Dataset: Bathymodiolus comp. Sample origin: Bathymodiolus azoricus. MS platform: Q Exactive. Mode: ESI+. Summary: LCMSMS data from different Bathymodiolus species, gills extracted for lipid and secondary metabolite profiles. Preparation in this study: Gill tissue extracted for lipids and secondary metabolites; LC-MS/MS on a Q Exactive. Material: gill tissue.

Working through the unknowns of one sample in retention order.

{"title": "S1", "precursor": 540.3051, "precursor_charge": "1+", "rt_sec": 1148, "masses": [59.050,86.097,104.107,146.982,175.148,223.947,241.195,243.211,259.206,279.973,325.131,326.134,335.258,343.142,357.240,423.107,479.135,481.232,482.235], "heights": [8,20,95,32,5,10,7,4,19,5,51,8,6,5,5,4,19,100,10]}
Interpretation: A weak lead: LPC 18:3, C26H48NO7P, [M+Na]+.
Peak assignments: 59.050 C3H7O+; 86.097 C5H12N+; 104.107 C5H14NO+; 146.982 C2H5NaO4P+; 175.148 C13H19+; 241.195 C18H25+; 243.211 C18H27+; 259.206 C18H27O+; 335.258 C21H35O3+; 481.232 C23H39NaO7P+

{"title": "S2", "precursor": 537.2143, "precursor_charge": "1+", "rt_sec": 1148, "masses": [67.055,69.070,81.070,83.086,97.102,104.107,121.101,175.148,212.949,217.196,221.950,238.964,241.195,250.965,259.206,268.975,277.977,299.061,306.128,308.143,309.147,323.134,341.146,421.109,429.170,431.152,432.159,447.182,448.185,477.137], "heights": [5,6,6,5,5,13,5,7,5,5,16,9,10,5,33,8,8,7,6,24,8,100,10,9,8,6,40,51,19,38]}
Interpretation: Small ions: 121.101 C9H13+, 104.107 C5H14NO+, 83.086 C6H11+, 81.070 C6H9+, 69.070 C5H9+, 67.055 C5H7+.

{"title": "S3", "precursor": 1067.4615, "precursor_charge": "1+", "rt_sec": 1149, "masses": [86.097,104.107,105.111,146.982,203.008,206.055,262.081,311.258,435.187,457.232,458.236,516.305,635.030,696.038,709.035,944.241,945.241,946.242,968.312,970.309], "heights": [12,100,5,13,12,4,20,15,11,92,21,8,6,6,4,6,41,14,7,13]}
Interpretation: Small ions: 104.107 C5H14NO+, 86.097 C5H12N+.

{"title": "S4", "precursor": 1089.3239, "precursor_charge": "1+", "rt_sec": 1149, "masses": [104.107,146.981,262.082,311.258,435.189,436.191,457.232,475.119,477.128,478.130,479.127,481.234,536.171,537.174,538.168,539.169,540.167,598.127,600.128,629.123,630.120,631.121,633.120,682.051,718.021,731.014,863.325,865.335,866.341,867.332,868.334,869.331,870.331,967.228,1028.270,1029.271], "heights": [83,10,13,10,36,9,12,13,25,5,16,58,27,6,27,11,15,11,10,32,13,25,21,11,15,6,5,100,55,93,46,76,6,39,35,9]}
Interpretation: Small ions: 104.107 C5H14NO+.

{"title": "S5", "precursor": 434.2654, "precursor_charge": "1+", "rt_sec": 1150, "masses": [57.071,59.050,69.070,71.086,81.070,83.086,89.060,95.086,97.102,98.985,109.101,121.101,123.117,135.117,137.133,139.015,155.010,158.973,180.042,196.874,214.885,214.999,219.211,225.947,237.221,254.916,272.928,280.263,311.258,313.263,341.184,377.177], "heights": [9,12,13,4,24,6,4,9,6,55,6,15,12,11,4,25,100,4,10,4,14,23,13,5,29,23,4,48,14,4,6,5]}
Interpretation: Small ions: 135.117 C10H15+, 123.117 C9H15+, 121.101 C9H13+, 109.101 C8H13+, 97.102 C7H13+, 95.086 C7H11+, 83.086 C6H11+, 81.070 C6H9+, 69.070 C5H9+, 59.050 C3H7O+, 57.071 C4H9+. Tentative formulas, best first: C21H41NO6P+ (score 0.29, explains 90%).

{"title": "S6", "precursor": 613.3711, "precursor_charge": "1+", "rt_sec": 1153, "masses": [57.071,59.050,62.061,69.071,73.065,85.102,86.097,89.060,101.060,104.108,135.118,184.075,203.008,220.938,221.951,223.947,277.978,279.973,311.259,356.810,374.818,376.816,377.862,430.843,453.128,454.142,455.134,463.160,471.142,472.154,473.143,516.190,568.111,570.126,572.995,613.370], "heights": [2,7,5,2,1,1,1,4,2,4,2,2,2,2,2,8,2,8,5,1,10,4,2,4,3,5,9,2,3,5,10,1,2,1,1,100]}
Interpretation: Small ions: 135.118 C10H15+, 104.108 C5H14NO+, 101.060 C5H9O2+, 89.060 C4H9O2+, 86.097 C5H12N+, 85.102 C6H13+, 73.065 C4H9O+, 69.071 C5H9+, 62.061 C2H8NO+, 59.050 C3H7O+, 57.071 C4H9+.

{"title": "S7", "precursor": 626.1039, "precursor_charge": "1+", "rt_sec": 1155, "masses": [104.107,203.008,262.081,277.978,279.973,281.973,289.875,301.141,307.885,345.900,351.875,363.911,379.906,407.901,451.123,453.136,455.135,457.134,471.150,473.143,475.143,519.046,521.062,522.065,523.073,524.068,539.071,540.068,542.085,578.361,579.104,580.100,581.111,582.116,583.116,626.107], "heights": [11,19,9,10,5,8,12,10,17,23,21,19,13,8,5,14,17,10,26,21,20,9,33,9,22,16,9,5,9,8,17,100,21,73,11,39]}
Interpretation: Losses from the precursor: CO2 to 582.116, CH2O2 to 580.100. Small ions: 104.107 C5H14NO+.

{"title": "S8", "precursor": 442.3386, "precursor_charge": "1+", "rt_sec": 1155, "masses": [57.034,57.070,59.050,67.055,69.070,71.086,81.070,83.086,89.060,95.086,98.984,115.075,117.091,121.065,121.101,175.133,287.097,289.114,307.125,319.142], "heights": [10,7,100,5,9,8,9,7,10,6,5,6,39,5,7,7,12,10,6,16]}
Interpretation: Likely PPG (7), CC(O)COC(C)COC(C)COC(C)COC(C)COC(C)COC(C)CO or a close isomer (C21H44O8, [M+NH4]+). Likely class: Organooxygen compounds.
Peak assignments: 57.034 C3H5O+; 57.070 C4H9+; 59.050 C3H7O+; 67.055 C5H7+; 69.070 C5H9+; 71.086 C5H11+; 81.070 C6H9+; 83.086 C6H11+; 89.060 C4H9O2+; 95.086 C7H11+; 115.075 C6H11O2+; 117.091 C6H13O2+; 121.065 C8H9O+; 121.101 C9H13+; 175.133 C9H19O3+
Candidates for C21H44O8 [M+NH4]+, with the chance of each: PPG (7), CC(O)COC(C)COC(C)COC(C)COC(C)COC(C)COC(C)CO: 31%; CC(O)COCC(C)OCC(C)OCC(C)OCC(C)OCC(C)OCC(C)O: 6%; none of these: 63%
